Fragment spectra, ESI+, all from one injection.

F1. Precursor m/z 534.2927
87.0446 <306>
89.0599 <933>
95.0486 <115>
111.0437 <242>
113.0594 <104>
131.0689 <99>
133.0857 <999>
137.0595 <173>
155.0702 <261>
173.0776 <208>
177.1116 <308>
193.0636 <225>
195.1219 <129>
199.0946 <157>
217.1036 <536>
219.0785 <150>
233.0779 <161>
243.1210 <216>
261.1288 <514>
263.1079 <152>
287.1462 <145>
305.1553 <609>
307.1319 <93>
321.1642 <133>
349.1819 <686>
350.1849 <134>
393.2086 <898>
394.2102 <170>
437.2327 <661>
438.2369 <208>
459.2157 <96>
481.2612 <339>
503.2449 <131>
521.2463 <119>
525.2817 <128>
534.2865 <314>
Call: By mass alone: 89.0599 C4H9O2+, 87.0446 C4H7O2+. Often a marker: 89.0599 (polyethylene glycol unit); isomers are possible. No formula scored well. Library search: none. It comes off at 3.7 min.

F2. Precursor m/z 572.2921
85.0278 <37>
86.0971 <35>
97.0301 <51>
113.0599 <74> <C6H9O2+>
127.0397 <39>
132.1033 <85> <C6H14NO2+>
143.0698 <157> <C7H11O3+>
144.1019 <47> <C7H14NO2+>
161.0709 <35>
164.1083 <21>
185.0798 <28>
203.0916 <27>
210.1125 <83> <C11H16NO3+>
211.1173 <21>
212.1270 <39>
230.1382 <299> <C11H20NO4+>
231.1425 <43>
233.0798 <24>
248.1471 <103> <C11H22NO5+>
249.1516 <22>
255.1231 <24>
258.1337 <305> <C12H20NO5+>
259.1366 <27>
261.1081 <98> <C15H17O4+>
269.0988 <24>
276.1444 <999> <C12H22NO6+>
277.1490 <182>
278.1458 <27>
300.0963 <23>
330.1141 <22>
337.1048 <268>
338.1103 <45>
365.1384 <163>
366.1317 <20>
469.1741 <28>
554.2807 <23>
Call: C24H46NO14+; most likely C24H45NO14 as [M+H]+. No structure assigned. It comes off at 2.2 min.

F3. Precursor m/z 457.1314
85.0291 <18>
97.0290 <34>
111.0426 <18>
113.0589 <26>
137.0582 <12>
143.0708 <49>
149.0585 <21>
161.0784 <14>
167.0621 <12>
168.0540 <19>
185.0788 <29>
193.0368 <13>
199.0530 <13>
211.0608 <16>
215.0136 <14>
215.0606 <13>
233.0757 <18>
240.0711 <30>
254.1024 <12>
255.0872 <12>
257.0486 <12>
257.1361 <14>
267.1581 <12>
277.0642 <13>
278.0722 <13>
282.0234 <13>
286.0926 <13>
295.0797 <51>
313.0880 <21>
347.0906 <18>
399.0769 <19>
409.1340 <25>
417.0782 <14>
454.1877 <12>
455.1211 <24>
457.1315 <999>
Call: Neutral losses: C6H10O5 to 295.0797. By mass alone: 85.0291 C4H5O2+. No formula scored well. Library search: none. It comes off at 0.6 min.

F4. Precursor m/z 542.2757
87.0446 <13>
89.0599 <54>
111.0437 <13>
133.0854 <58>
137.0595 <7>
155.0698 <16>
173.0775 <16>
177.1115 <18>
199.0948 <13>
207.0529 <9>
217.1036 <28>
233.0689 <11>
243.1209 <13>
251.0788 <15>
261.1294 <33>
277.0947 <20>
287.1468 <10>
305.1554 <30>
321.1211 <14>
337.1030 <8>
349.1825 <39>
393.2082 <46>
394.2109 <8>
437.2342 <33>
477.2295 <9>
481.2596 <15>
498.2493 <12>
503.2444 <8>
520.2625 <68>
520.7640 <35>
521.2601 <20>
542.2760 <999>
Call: By mass alone: 89.0599 C4H9O2+, 87.0446 C4H7O2+. Often a marker: 89.0599 (polyethylene glycol unit); isomers are possible. No formula scored well. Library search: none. It comes off at 3.6 min.

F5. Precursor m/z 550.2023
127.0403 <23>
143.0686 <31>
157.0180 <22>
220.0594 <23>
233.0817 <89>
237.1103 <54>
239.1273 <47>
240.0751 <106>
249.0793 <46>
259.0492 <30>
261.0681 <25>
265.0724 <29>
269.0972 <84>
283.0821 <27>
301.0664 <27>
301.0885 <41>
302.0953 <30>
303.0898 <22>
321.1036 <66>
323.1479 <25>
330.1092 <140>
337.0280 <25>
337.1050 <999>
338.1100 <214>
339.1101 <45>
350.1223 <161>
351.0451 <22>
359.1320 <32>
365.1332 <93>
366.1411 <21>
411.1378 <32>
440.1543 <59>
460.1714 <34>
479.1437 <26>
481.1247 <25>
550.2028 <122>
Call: Formula candidates: C23H37NO12P+ 0.16; C28H33NNaO9+ 0.10. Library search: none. It comes off at 2.4 min.

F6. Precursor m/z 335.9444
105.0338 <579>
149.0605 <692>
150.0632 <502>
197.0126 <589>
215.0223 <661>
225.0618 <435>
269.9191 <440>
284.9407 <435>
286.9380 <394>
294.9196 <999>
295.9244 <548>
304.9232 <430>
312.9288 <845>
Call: Reads as inorganic or metal-containing ion. This scan alone may not settle the call. It comes off at 0.2 min.

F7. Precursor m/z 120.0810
77.0380 <215> <C6H5+ (loss of C2H5N)>
78.9847 <69>
91.0561 <231>
95.0491 <273>
96.0517 <52>
103.0543 <999> <C8H7+ (loss of NH3)>
104.0546 <65>
105.0445 <638>
118.0662 <62>
120.0795 <133> <precursor>
Call: Tentative composition C8H10N+. Possibly formed in the source. It comes off at 0.5 min.

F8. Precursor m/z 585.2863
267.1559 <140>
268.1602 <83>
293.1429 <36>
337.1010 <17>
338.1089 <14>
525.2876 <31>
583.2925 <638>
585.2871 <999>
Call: Tentative composition C24H50KO13+. This ion alone may not settle the call. It comes off at 3.3 min.

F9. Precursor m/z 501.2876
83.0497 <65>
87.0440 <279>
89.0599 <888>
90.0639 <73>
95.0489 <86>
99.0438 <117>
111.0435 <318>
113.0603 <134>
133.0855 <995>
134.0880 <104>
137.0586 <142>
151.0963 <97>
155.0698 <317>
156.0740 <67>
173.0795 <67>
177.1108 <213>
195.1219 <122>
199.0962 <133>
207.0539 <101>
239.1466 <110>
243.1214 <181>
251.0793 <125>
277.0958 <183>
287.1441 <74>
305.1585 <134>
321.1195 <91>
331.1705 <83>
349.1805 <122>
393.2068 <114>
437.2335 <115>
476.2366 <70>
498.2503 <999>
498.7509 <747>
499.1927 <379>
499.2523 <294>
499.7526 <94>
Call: By mass alone: 89.0599 C4H9O2+, 87.0440 C4H7O2+. Often a marker: 89.0599 (polyethylene glycol unit); isomers are possible. No formula scored well. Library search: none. It comes off at 3.6 min.

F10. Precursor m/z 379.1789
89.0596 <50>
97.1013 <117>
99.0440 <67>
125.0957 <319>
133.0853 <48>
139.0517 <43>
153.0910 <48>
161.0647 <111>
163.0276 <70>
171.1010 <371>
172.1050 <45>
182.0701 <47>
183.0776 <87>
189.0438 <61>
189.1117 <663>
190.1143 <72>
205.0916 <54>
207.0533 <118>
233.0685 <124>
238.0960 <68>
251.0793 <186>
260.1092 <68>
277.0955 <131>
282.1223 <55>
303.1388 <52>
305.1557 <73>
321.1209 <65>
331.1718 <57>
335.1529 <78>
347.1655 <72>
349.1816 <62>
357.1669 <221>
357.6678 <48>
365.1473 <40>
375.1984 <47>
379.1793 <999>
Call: By mass alone: 97.1013 C7H13+, 89.0596 C4H9O2+. No formula scored well. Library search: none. It comes off at 3.5 min.

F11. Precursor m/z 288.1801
82.0656 <177> <C5H8N+>
84.0812 <74> <C5H10N+>
95.0850 <45> <C7H11+>
98.0961 <78> <C6H12N+>
98.9754 <37>
99.0813 <41> <C6H11O+>
101.0582 <33>
105.0715 <42>
107.0493 <52> <C7H7O+>
110.0600 <55> <C6H8NO+>
128.0707 <999> <C6H10NO2+>
129.0725 <63>
130.0870 <39>
137.0626 <34>
146.0814 <138> <C6H12NO3+>
149.0615 <43>
160.1005 <43>
174.0758 <320> <C7H12NO4+>
175.0766 <40>
185.0526 <34>
187.0054 <69>
189.0479 <31>
198.0925 <33>
205.0191 <180>
209.0395 <46>
223.0274 <247>
224.0341 <36>
225.1026 <32>
234.9514 <34>
241.0385 <317>
241.0735 <56>
242.1754 <86> <C13H24NO3+ (loss of CH2O2)>
244.9294 <36>
259.0525 <32>
259.0832 <81>
269.0050 <57>
Call: Tentative composition C14H26NO5+. This scan alone may not settle the call. It comes off at 2.9 min.

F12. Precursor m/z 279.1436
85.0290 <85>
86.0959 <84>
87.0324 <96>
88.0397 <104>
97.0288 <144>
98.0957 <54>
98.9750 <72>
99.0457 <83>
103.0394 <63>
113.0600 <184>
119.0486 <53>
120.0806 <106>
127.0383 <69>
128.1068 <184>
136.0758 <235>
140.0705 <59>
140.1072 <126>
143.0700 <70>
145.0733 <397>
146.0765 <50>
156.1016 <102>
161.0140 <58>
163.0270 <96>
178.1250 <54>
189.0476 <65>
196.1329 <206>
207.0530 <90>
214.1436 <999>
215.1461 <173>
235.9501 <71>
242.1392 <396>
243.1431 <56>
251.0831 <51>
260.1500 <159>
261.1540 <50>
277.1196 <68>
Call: By mass alone: 98.0957 C6H12N+, 88.0397 C3H6NO2+, 86.0959 C5H12N+, 85.0290 C4H5O2+. Formula candidates: C13H19N4O3+ 0.20. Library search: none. It comes off at 0.5 min.

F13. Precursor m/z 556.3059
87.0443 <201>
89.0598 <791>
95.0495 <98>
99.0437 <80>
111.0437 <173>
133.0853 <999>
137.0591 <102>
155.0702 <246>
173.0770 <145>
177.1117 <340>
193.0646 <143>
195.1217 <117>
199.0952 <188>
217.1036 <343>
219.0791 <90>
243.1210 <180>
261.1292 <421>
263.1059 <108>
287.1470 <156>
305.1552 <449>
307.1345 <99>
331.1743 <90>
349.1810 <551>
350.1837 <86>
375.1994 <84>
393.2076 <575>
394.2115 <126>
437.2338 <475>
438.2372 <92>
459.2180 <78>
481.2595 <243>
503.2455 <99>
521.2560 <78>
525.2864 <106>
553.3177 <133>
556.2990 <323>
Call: By mass alone: 89.0598 C4H9O2+, 87.0443 C4H7O2+. Often a marker: 89.0598 (polyethylene glycol unit); isomers are possible. No formula scored well. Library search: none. It comes off at 3.7 min.

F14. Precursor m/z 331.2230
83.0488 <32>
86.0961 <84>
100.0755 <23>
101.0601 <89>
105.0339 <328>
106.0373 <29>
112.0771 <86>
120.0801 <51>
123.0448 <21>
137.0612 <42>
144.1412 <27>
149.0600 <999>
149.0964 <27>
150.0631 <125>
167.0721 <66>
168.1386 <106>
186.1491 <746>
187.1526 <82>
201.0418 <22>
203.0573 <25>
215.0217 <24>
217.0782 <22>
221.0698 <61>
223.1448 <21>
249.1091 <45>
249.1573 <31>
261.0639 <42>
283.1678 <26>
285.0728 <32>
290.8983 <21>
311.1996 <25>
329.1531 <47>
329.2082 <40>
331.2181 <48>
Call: By mass alone: 112.0771 C6H10NO+, 86.0961 C5H12N+. Formula candidates: C16H31N2O5+ 0.08. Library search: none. It comes off at 2.2 min.

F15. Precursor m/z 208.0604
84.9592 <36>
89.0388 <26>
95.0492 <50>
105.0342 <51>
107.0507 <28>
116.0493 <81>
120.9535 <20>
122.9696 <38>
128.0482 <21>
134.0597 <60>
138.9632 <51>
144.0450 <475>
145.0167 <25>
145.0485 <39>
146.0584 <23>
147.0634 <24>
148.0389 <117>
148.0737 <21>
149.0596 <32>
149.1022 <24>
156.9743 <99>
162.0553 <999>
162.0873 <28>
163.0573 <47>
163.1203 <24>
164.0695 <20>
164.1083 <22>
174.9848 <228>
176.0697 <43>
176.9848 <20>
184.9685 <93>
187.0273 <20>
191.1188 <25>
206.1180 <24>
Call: Composition C7H14NO4S+; not identified further. It comes off at 0.6 min.

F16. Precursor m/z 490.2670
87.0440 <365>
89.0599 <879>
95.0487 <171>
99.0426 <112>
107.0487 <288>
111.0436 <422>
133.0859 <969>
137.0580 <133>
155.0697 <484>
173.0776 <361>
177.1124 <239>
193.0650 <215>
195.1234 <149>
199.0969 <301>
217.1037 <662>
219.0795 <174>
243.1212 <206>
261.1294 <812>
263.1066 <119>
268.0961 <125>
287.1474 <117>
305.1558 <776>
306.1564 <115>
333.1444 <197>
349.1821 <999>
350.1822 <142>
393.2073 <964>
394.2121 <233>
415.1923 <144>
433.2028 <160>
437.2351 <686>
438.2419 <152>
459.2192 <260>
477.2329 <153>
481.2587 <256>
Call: By mass alone: 89.0599 C4H9O2+, 87.0440 C4H7O2+. Often a marker: 89.0599 (polyethylene glycol unit); isomers are possible. No formula scored well. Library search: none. It comes off at 3.6 min.

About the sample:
Organism: Homo sapiens
MS platform: impact
Study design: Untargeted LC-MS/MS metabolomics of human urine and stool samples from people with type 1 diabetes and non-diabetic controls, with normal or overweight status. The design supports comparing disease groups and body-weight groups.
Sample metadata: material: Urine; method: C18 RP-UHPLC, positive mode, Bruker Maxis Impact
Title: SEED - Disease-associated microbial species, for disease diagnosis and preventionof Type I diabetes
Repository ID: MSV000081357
